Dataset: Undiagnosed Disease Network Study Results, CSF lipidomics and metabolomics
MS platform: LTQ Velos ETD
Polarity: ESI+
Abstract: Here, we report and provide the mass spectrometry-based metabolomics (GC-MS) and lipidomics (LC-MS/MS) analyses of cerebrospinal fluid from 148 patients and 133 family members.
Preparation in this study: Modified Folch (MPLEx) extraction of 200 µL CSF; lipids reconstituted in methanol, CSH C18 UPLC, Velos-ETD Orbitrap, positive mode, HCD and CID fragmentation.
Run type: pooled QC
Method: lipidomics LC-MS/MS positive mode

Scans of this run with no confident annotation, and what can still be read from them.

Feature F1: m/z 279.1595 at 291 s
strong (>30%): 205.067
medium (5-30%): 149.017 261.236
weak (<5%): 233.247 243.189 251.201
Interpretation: The ion is C16H23O4+. A better scan would help confirm this. Some main peaks are unassigned, so the spectrum may be mixed.

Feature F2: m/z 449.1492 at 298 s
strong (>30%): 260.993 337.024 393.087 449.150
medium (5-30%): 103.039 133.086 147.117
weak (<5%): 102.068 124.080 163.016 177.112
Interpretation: Losses from the precursor: C4H8 to 393.087. Formula candidates: C20H25N4O6S+ (score 0.80, explains 89%). If right, neutral C20H24N4O6S, [M+H]+. Assuming C20H25N4O6S+: assigned ions: 393.087 C16H17N4O6S+, 337.024 C12H9N4O6S+, 260.993 C6H5N4O6S+, 177.112 C8H17O4+, 147.117 C11H15+, 133.086 C6H13O3+, 103.039 C4H7O3+.

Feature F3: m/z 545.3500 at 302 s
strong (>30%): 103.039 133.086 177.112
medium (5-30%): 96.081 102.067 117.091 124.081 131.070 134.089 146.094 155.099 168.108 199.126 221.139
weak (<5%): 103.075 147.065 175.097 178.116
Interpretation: Small ions: 133.086 C6H13O3+, 131.070 C6H11O3+, 117.091 C6H13O2+, 103.039 C4H7O3+, 96.081 C6H10N+. Commonly read as 133.086 (polyethylene glycol unit), though other structures fit.

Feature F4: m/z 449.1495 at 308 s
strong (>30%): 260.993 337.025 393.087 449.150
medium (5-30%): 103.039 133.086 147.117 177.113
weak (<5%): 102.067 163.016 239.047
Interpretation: Losses from the precursor: C4H8 to 393.087. Formula candidates: C20H25N4O6S+ (score 0.75, explains 86%). If right, neutral C20H24N4O6S, [M+H]+. Assuming C20H25N4O6S+: fragment formulas: 393.087 C16H17N4O6S+, 337.025 C12H9N4O6S+, 260.993 C6H5N4O6S+, 177.113 C8H17O4+, 147.117 C11H15+, 133.086 C6H13O3+, 103.039 C4H7O3+.

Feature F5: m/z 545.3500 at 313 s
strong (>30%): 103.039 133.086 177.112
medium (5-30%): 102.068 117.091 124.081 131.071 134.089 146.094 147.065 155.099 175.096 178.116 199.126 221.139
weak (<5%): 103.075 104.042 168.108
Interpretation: Small ions: 147.065 C6H11O4+, 133.086 C6H13O3+, 131.071 C6H11O3+, 117.091 C6H13O2+, 103.039 C4H7O3+. Commonly read as 133.086 (polyethylene glycol unit), though other structures fit.

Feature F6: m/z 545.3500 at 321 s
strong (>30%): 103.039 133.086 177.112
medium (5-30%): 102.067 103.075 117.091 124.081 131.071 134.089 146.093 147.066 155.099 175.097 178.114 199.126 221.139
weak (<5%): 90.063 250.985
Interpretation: Small ions: 146.093 C5H12N3O2+, 133.086 C6H13O3+, 131.071 C6H11O3+, 117.091 C6H13O2+, 103.039 C4H7O3+. Commonly read as 133.086 (polyethylene glycol unit), though other structures fit.

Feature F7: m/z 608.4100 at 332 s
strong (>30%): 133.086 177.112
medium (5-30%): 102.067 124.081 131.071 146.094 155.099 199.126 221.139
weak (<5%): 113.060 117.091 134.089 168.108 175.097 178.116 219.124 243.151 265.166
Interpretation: Small ions: 133.086 C6H13O3+, 131.071 C6H11O3+. Commonly read as 133.086 (polyethylene glycol unit), though other structures fit.

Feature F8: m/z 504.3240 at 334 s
strong (>30%): 375.173 [C21H28O4P+] 431.236 [C25H36O4P+ loss of C4H11N]
medium (5-30%): 319.110 [C17H20O4P+] 487.298 [C29H44O4P+ loss of NH3]
Interpretation: Best ion formula, uncertain: C29H47NO4P+.
Ranked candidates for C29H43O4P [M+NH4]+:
- CC(C)(C)c1cc2c(c(C(C)(C)C)c1)OP(=O)(O)Oc1c(cc(C(C)(C)C)cc1C(C)(C)C)C2 (0.47)
- something else (0.53)

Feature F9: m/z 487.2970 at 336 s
strong (>30%): 375.173 [C21H28O4P+]
medium (5-30%): 319.110 [C17H20O4P+] 431.235 [C25H36O4P+ loss of C4H8]
weak (<5%): 263.048
Interpretation: Tentatively CC(C)(C)c1cc2c(c(C(C)(C)C)c1)OP(=O)(O)Oc1c(cc(C(C)(C)C)cc1C(C)(C)C)C2 (C29H43O4P, [M+H]+). Class: Organic phosphoric acids and derivatives.
Ranked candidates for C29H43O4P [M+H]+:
- CC(C)(C)c1cc2c(c(C(C)(C)C)c1)OP(=O)(O)Oc1c(cc(C(C)(C)C)cc1C(C)(C)C)C2 (0.54)
- CC(C)(C)c1ccc2c(C(C)(C)C)c1Cc1c(C(C)(C)C)ccc(c1C(C)(C)C)OP(=O)(O)O2 (0.04)
- COP1(=O)Oc2c(cc(C(C)(C)C)cc2C(C)(C)C)-c2cc(C(C)(C)C)cc(C(C)(C)C)c2O1 (0.04)
- CC(C)(C)c1cc2c(c(C(C)(C)C)c1)Cc1c(cc(C(C)(C)C)cc1C(C)(C)C)OP(=O)(O)O2 (0.04)
- something else (0.34)

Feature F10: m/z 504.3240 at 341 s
strong (>30%): 375.173 [C21H28O4P+] 431.235 [C25H36O4P+ loss of C4H11N]
medium (5-30%): 319.110 [C17H20O4P+] 487.298 [C29H44O4P+ loss of NH3]
Interpretation: Best ion formula, uncertain: C29H47NO4P+.
Ranked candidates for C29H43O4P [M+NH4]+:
- CC(C)(C)c1cc2c(c(C(C)(C)C)c1)OP(=O)(O)Oc1c(cc(C(C)(C)C)cc1C(C)(C)C)C2 (0.47)
- something else (0.53)

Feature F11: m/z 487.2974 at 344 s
strong (>30%): 375.173 [C21H28O4P+]
medium (5-30%): 319.110 [C17H20O4P+] 431.235 [C25H36O4P+ loss of C4H8]
weak (<5%): 263.047
Interpretation: Tentatively CC(C)(C)c1cc2c(c(C(C)(C)C)c1)OP(=O)(O)Oc1c(cc(C(C)(C)C)cc1C(C)(C)C)C2 (C29H43O4P, [M+H]+).
Ranked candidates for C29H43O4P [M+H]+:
- CC(C)(C)c1cc2c(c(C(C)(C)C)c1)OP(=O)(O)Oc1c(cc(C(C)(C)C)cc1C(C)(C)C)C2 (0.54)
- CC(C)(C)c1ccc2c(C(C)(C)C)c1Cc1c(C(C)(C)C)ccc(c1C(C)(C)C)OP(=O)(O)O2 (0.04)
- COP1(=O)Oc2c(cc(C(C)(C)C)cc2C(C)(C)C)-c2cc(C(C)(C)C)cc(C(C)(C)C)c2O1 (0.04)
- CC(C)(C)c1cc2c(c(C(C)(C)C)c1)Cc1c(cc(C(C)(C)C)cc1C(C)(C)C)OP(=O)(O)O2 (0.04)
- something else (0.34)

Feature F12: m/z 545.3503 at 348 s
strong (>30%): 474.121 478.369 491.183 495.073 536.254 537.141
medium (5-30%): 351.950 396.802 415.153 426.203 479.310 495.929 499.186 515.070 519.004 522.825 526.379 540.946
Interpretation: Best ion formula, uncertain: C31H50N2O4P+. Another ion of the same compound would help confirm this. Some main peaks are unassigned, so the spectrum may be mixed.

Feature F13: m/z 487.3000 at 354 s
strong (>30%): 133.086 375.173 [C21H28O4P+] 431.235 [C25H36O4P+ loss of C4H8]
medium (5-30%): 102.067 124.081 146.094 177.112 221.138 319.109 [C17H20O4P+]
weak (<5%): 131.071 134.090 155.099 199.126 487.295 [precursor]
Interpretation: Best ion formula, uncertain: C29H44O4P+.
Ranked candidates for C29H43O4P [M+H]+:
- CC(C)(C)c1cc2c(c(C(C)(C)C)c1)OP(=O)(O)Oc1c(cc(C(C)(C)C)cc1C(C)(C)C)C2 (0.51)
- something else (0.49)

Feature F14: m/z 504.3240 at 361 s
strong (>30%): 375.173 [C21H28O4P+] 431.235 [C25H36O4P+ loss of C4H11N]
medium (5-30%): 319.109 [C17H20O4P+] 487.299 [C29H44O4P+ loss of NH3]
Interpretation: Best ion formula, uncertain: C29H47NO4P+.
Ranked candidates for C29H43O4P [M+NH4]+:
- CC(C)(C)c1cc2c(c(C(C)(C)C)c1)OP(=O)(O)Oc1c(cc(C(C)(C)C)cc1C(C)(C)C)C2 (0.47)
- something else (0.53)

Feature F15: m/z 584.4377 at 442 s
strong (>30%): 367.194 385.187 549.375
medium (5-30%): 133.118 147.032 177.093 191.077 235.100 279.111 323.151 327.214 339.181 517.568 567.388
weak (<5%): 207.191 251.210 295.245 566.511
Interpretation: The ion is C29H62NO10+. A better scan would help confirm this. Some main peaks are unassigned, so the spectrum may be mixed.

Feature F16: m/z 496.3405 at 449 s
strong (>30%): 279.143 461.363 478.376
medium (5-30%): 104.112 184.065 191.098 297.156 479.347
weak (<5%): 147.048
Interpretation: Best ion formula, uncertain: C24H51NO7P+. Some main peaks are unassigned, so the spectrum may be mixed.

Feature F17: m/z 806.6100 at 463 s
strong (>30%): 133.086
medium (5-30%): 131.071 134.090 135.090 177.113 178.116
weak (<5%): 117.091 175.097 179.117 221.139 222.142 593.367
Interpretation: Small ions: 133.086 C6H13O3+, 131.071 C6H11O3+. Commonly read as 133.086 (polyethylene glycol unit), though other structures fit.

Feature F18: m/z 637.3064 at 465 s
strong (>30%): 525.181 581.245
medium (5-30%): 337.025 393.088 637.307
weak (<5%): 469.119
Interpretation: Losses from the precursor: C4H8 to 581.245. Formula candidates: C29H49O15+ (score 0.80, explains 89%). If right, neutral C29H48O15, [M+H]+. Assuming C29H49O15+: fragments: 581.245 C25H41O15+, 525.181 C21H33O15+, 469.119 C17H25O15+, 393.088 C11H21O15+, 337.025 C7H13O15+.

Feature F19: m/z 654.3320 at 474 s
strong (>30%): 581.244 [C29H43O8P2+ loss of C4H11N] 637.308 [C33H51O8P2+ loss of NH3]
medium (5-30%): 102.915 138.875 339.078 [C19H16O4P+] 393.089 525.177
weak (<5%): 132.136
Interpretation: Best ion formula, uncertain: C33H54NO8P2+.
Ranked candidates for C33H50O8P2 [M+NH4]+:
- CC(C)(C)c1ccc(OP2(=O)OCC3(CO2)COP(=O)(Oc2ccc(C(C)(C)C)cc2C(C)(C)C)OC3)c(C(C)(C)C)c1 (0.33)
- something else (0.67)

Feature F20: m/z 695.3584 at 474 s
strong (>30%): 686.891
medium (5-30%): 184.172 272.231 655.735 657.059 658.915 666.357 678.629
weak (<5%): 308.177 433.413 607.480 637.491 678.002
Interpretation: Best ion formula, uncertain: C35H57N2O8P2+. Another ion of the same compound would help confirm this. Some main peaks are unassigned, so the spectrum may be mixed.

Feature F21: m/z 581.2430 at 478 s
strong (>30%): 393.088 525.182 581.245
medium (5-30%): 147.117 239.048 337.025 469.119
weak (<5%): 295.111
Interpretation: Losses from the precursor: C4H8 to 525.182. Small ions: 147.117 C11H15+. Formula candidates: C29H43O8P2+ (score 0.24, explains 100%).

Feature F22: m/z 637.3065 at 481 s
strong (>30%): 525.181 [C25H35O8P2+] 581.244 [C29H43O8P2+ loss of C4H8]
medium (5-30%): 337.025 [C11H15O8P2+] 393.087 [C15H23O8P2+] 637.306 [precursor]
weak (<5%): 469.118 [C21H27O8P2+]
Interpretation: Best ion formula, uncertain: C33H51O8P2+. Another ion of the same compound would help confirm this.

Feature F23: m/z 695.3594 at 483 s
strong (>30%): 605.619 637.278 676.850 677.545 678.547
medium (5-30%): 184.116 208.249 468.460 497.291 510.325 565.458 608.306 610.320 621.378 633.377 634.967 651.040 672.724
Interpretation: Best ion formula, uncertain: C35H57N2O8P2+. Another ion of the same compound would help confirm this.

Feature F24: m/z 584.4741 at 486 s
strong (>30%): 133.086 [C6H13O3+]
medium (5-30%): 177.113 [C8H17O4+] 219.175 [C15H23O+] 220.178 371.229 [C16H35O9+]
weak (<5%): 131.071 221.139 239.150 283.176 327.203 [C14H31O8+]
Interpretation: C30H66NO9+; most likely C30H62O9 as [M+NH4]+. No structure assigned. Class: Organooxygen compounds.
Ranked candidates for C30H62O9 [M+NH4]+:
- CCCCCCCCCCCCCCOCCOCCOCCOCCOCCOCCOCCOCCO (0.50)
- something else (0.50)

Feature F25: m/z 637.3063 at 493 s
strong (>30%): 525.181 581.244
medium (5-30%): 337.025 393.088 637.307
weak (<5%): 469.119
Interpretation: Losses from the precursor: C4H8 to 581.244. Formula candidates: C29H49O15+ (score 0.78, explains 96%). If right, neutral C29H48O15, [M+H]+. Assuming C29H49O15+: peaks explained: 581.244 C25H41O15+, 525.181 C21H33O15+, 469.119 C17H25O15+, 393.088 C11H21O15+, 337.025 C7H13O15+.
